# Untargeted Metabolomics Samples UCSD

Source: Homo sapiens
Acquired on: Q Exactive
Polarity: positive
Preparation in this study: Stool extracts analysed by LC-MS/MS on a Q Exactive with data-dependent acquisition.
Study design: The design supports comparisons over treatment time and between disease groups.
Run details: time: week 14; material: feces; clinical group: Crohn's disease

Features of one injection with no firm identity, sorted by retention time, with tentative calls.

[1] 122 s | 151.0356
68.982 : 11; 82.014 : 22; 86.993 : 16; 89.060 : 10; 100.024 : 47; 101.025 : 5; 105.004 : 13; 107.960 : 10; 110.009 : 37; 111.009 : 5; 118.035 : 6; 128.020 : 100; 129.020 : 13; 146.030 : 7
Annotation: Probably not a sample metabolite as such: magnesium adduct ion, MgC5H7N2O2+. Confidence 0.79.

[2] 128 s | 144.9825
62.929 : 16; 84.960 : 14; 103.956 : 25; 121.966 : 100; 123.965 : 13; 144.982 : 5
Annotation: Reads as inorganic or metal-containing ion. Confidence 0.80.

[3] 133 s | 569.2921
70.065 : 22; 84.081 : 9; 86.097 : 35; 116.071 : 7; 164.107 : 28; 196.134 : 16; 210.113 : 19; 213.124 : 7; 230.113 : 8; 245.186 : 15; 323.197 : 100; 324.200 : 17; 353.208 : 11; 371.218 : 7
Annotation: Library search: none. No confident formula. Mass differences fit C12H20O10 to 245.186. Small ions: 164.107 C10H14NO+, 116.071 C5H10NO2+, 86.097 C5H12N+, 84.081 C5H10N+, 70.065 C4H8N+. Often a marker: 86.097 (leucine or isoleucine immonium), 70.065 (proline immonium); isomers are possible.

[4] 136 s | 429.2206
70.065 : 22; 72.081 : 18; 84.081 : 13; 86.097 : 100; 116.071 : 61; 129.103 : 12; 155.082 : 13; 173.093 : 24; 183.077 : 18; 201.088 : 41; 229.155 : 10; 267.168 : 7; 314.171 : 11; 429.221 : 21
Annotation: Likely formula C18H34N2O8 ([M+Na]+, ion C18H34N2NaO8+). A better scan would help confirm this. Confidence 0.75.
Peak formulas, by exact mass: 429.221 C18H34N2NaO8+ precursor | 267.168 C12H24N2NaO3+ (C6H10O5 lost) | 229.155 C11H21N2O3+ | 201.088 C8H13N2O4+ | 183.077 C8H11N2O3+ | 173.093 C7H13N2O3+ | 155.082 C7H11N2O2+ | 129.103 C6H13N2O+ | 116.071 C5H10NO2+ | 86.097 C5H12N+ | 84.081 C5H10N+ | 72.081 C4H10N+ | 70.065 C4H8N+

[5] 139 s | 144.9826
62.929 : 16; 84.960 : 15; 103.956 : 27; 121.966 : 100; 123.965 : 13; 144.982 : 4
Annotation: Reads as inorganic or metal-containing ion. Confidence 0.80.

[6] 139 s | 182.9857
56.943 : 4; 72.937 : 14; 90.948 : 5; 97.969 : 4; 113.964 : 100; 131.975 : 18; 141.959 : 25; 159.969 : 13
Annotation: Reads as inorganic or metal-containing ion. Confidence 0.80.

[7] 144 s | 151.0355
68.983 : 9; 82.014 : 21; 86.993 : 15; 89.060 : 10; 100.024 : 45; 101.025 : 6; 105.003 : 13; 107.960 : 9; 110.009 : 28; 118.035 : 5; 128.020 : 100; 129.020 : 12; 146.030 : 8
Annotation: Probably not a sample metabolite as such: magnesium adduct ion, MgC5H7N2O2+. Confidence 0.79.

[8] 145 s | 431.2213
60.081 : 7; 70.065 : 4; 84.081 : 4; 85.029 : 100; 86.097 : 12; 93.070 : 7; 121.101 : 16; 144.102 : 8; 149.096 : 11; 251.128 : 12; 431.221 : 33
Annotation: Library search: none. Candidate ion formulas, none certain: C20H35N2O6S+, score 0.51; C23H32ClN4O2+, score 0.08. Top candidate: [M+H]+ of C20H34N2O6S. If C20H35N2O6S+: fragments: 251.128 C14H19O4+, 149.096 C10H13O+, 144.102 C7H14NO2+, 121.101 C9H13+, 93.070 C7H9+, 86.097 C5H12N+, 85.029 C4H5O2+, 84.081 C5H10N+, 70.065 C4H8N+, 60.081 C3H10N+.

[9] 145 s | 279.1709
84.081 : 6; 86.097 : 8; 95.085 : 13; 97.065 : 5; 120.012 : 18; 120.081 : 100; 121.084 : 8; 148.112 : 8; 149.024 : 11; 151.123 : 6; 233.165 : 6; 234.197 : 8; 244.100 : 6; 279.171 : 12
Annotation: Tentatively Phenylalanylisoleucine, CCC(C)C(NC(=O)C(N)Cc1ccccc1)C(=O)O or a related isomer (C15H22N2O3, [M+H]+). Likely class: Carboxylic acids and derivatives. Confidence 0.56.
Peak formulas, by exact mass: 279.171 C15H23N2O3+ precursor | 233.165 C14H21N2O+ (CH2O2 lost) | 151.123 C9H15N2+ (C6H8O3 lost) | 149.024 C8H5O3+ (C7H18N2 lost) | 148.112 C10H14N+ (C5H9NO3 lost) | 120.081 C8H10N+ (C7H13NO3 lost) | 97.065 C6H9O+ (C9H14N2O2 lost) | 95.085 C7H11+ (C8H12N2O3 lost) | 86.097 C5H12N+ (C10H11NO3 lost) | 84.081 C5H10N+ (C10H13NO3 lost)

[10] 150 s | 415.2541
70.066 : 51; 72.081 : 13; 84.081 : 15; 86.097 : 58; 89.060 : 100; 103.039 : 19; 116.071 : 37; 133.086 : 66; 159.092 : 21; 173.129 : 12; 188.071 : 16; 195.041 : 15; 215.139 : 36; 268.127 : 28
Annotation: Ion formula probably C19H35N4O6+. Confidence 0.74.
Peak formulas, by exact mass: 215.139 C10H19N2O3+ | 195.041 C8H7N2O4+ | 188.071 C11H10NO2+ | 173.129 C8H17N2O2+ | 159.092 C10H11N2+ | 133.086 C6H13O3+ | 116.071 C5H10NO2+ | 103.039 C4H7O3+ | 89.060 C4H9O2+ | 86.097 C5H12N+ | 84.081 C5H10N+ | 72.081 C4H10N+ | 70.066 C4H8N+

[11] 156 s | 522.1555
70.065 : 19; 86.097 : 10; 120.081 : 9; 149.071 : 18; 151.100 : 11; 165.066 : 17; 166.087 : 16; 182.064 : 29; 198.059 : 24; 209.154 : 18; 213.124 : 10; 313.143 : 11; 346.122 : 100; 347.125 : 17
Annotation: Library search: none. No confident formula. Small ions: 166.087 C9H12NO2+, 120.081 C8H10N+, 86.097 C5H12N+, 70.065 C4H8N+. Often a marker: 70.065 (proline immonium); isomers are possible.

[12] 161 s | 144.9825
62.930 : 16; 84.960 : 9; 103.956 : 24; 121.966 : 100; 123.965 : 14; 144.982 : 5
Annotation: Reads as inorganic or metal-containing ion. Confidence 0.80.

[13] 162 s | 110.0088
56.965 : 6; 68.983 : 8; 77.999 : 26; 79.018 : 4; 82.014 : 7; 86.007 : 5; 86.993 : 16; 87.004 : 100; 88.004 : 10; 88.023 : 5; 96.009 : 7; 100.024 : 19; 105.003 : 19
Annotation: Probably not a sample metabolite as such: magnesium adduct ion, MgC3H4NO2+. Confidence 0.94.

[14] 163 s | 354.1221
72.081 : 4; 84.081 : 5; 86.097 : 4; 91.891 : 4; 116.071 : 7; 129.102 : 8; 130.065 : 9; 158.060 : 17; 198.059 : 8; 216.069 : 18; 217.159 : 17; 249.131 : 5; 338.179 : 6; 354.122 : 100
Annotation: Ion formula probably C17H18FN3NaO3+. Another ion of the same compound would help confirm this. Confidence 0.73.
Peak formulas, by exact mass: 354.122 C17H18FN3NaO3+ precursor | 198.059 C12H7FN2+• | 158.060 C10H8NO+ (C7H10FN2NaO2 lost) | 130.065 C9H8N+ | 129.102 C6H13N2O+ | 116.071 C5H10NO2+ | 86.097 C5H12N+ | 84.081 C5H10N+ | 72.081 C4H10N+

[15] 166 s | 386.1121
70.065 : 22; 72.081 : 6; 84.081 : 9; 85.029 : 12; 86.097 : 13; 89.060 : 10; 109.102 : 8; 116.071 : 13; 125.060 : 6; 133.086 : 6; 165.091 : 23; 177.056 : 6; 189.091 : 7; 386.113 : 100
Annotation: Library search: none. No confident formula. Small ions: 133.086 C6H13O3+, 125.060 C7H9O2+, 116.071 C5H10NO2+, 109.102 C8H13+, 89.060 C4H9O2+, 86.097 C5H12N+, 85.029 C4H5O2+, 84.081 C5H10N+, 72.081 C4H10N+, 70.065 C4H8N+. Often a marker: 133.086 (polyethylene glycol unit), 89.060 (polyethylene glycol unit), 86.097 (leucine or isoleucine immonium); isomers are possible.
